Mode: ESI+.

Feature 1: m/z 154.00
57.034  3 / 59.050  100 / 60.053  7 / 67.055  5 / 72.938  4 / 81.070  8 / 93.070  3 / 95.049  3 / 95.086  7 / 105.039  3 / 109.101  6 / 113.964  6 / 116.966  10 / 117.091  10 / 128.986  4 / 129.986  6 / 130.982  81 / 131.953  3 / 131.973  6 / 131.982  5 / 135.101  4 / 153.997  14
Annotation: Formula: undetermined. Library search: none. Eluted at 206 s.

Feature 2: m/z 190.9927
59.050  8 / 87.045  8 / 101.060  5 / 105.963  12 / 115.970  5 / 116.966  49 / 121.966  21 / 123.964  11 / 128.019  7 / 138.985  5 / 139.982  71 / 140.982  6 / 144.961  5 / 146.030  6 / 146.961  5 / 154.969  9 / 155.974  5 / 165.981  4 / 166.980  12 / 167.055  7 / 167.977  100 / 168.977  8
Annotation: Reads as inorganic or metal-containing ion. Estimated probability 0.80. Eluted at 206 s.

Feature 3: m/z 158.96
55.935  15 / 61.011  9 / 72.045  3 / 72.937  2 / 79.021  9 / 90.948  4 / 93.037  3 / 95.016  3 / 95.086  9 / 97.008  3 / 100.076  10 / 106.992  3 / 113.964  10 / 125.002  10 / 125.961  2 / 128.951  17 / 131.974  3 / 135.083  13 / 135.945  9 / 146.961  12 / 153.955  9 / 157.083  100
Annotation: Formula: undetermined. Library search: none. Eluted at 207 s.

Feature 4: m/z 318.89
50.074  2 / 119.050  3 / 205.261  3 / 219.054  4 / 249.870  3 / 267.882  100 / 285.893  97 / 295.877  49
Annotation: Reads as inorganic or metal-containing ion. Estimated probability 0.80. Eluted at 208 s.

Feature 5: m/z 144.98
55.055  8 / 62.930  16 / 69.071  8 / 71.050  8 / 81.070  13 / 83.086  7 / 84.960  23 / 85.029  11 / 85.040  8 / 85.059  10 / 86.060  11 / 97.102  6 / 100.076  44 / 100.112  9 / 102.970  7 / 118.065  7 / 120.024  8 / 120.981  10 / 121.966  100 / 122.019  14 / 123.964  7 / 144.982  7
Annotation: Formula: undetermined. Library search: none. Eluted at 209 s.

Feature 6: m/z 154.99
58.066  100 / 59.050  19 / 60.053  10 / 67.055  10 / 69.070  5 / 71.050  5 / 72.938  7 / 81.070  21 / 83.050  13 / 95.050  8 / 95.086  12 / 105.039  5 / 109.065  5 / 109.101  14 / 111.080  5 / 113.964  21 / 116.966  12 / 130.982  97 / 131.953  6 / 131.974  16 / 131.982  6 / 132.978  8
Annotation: Formula: undetermined. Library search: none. Eluted at 211 s.

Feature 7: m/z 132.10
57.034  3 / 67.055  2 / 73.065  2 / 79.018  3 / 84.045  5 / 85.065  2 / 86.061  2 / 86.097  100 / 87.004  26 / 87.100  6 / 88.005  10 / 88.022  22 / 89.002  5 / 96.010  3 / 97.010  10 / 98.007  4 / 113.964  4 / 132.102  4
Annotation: Formula: undetermined. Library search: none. Eluted at 211 s.

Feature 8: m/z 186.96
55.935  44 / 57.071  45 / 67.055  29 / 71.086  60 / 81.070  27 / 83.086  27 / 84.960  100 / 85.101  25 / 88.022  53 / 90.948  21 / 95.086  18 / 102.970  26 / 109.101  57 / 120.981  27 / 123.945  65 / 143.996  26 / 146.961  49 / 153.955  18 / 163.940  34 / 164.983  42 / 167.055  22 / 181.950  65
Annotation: Reads as inorganic or metal-containing ion. Estimated probability 0.80. Eluted at 212 s.

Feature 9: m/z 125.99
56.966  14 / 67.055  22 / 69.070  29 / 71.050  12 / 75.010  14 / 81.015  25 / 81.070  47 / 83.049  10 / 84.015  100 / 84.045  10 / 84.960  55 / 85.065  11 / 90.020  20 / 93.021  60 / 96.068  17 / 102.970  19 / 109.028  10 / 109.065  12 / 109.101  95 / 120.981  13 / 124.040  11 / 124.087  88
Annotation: Formula: undetermined. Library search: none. Eluted at 214 s.

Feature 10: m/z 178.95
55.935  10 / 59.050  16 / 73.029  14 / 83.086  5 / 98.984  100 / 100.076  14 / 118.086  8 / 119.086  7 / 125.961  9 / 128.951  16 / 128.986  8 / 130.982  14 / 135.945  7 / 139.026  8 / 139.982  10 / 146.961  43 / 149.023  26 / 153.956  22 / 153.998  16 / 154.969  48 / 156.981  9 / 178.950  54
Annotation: Reads as inorganic or metal-containing ion. Estimated probability 0.80. Eluted at 216 s.

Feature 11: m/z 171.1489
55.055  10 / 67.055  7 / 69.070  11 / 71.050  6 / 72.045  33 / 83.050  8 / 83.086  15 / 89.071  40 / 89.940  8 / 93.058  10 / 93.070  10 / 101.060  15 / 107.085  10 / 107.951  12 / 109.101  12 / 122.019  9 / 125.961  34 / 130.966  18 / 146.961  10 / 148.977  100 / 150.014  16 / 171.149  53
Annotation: By mass alone: 109.101 C8H13+, 89.071 C3H9N2O+, 83.086 C6H11+, 83.050 C5H7O+, 72.045 C3H6NO+, 71.050 C4H7O+, 69.070 C5H9+, 67.055 C5H7+, 55.055 C4H7+. Formula: undetermined. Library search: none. Eluted at 219 s.

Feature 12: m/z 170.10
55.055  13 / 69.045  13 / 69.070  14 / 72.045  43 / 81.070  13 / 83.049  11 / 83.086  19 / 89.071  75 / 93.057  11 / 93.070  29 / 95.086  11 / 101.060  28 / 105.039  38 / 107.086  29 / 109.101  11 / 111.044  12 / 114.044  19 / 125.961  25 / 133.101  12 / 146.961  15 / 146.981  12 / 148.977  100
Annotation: By mass alone: 109.101 C8H13+, 107.086 C8H11+, 95.086 C7H11+, 93.070 C7H9+, 89.071 C3H9N2O+, 83.086 C6H11+, 81.070 C6H9+, 69.070 C5H9+, 55.055 C4H7+. Formula: undetermined. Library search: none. Eluted at 221 s.

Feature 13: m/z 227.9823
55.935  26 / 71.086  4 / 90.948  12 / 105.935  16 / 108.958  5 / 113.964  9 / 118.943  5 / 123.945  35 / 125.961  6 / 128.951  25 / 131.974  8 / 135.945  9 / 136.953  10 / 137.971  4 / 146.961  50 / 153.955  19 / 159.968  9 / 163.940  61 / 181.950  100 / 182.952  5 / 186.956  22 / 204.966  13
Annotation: Reads as inorganic or metal-containing ion. Estimated probability 0.80. Eluted at 222 s.

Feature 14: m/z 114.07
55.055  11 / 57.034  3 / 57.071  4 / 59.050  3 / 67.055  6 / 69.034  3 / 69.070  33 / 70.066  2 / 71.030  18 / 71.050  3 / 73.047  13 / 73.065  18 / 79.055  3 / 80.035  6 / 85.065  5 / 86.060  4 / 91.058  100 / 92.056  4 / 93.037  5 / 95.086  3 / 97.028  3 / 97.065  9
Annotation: By mass alone: 73.065 C4H9O+, 69.070 C5H9+, 67.055 C5H7+, 55.055 C4H7+. Formula: undetermined. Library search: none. Eluted at 223 s.

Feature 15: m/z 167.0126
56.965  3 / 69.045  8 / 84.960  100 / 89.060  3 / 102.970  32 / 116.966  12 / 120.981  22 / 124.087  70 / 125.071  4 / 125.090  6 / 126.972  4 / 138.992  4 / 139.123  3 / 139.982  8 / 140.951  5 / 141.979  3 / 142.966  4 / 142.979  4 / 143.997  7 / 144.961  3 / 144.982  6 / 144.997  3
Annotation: Reads as inorganic or metal-containing ion. Estimated probability 0.80. Eluted at 224 s.

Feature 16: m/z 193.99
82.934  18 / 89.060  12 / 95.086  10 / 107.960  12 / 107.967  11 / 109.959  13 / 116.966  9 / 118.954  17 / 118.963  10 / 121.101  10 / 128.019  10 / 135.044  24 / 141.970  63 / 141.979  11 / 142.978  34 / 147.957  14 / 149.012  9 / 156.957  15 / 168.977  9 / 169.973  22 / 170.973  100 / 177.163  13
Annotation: Reads as inorganic or metal-containing ion. Estimated probability 0.80. Eluted at 226 s.

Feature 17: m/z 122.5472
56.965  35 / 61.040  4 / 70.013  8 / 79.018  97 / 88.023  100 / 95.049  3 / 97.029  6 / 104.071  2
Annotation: Formula: undetermined. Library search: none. Eluted at 226 s.

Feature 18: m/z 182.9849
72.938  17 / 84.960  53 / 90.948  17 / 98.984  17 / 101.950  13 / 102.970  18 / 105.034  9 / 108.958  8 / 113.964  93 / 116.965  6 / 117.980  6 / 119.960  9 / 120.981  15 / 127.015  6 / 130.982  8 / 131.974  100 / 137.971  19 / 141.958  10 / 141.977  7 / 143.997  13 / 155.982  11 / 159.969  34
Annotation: Reads as inorganic or metal-containing ion. Estimated probability 0.80. Eluted at 227 s.

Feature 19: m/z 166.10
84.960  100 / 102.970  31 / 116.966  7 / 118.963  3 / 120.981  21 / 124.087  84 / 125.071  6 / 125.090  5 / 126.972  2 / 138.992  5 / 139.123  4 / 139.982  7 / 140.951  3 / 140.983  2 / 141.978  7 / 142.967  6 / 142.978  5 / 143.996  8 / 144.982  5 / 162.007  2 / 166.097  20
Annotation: Formula: undetermined. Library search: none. Eluted at 228 s.

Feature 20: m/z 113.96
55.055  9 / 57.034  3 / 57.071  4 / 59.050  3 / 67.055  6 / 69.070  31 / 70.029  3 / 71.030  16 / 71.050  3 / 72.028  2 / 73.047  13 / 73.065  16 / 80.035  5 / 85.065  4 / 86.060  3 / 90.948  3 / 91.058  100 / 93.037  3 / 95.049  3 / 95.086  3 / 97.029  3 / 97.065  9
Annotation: Formula: undetermined. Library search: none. Eluted at 228 s.

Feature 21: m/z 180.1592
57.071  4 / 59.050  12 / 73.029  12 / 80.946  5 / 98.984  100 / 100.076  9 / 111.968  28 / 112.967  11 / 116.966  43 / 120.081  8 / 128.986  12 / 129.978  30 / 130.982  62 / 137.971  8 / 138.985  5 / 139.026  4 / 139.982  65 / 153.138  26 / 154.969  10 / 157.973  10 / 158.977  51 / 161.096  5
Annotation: Formula: undetermined. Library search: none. Eluted at 230 s.

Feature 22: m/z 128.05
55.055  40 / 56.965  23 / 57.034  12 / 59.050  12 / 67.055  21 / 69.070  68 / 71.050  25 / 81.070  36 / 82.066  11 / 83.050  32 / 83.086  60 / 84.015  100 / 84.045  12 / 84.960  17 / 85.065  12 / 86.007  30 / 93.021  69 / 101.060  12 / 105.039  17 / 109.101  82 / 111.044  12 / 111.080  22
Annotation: Formula: undetermined. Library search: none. Eluted at 231 s.

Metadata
Sample origin: Streptomyces griseoflavus
Mass spectrometer: Q Exactive
Preparation in this study: LC-purified hormaomycin analysed on a Q Exactive mass spectrometer.
Study design: LC-MS analysis of a liquid chromatography purified hormaomycin sample from Streptomyces griseoflavus W384. The single run serves as a reference for the natural product hormaomycin.
Run details: method: Q Exactive; strain: W384; material: hormaomycin (LC purified); run type: standard
Study: hormaomycin (Streptomyces griseoflavus W384)
Accession: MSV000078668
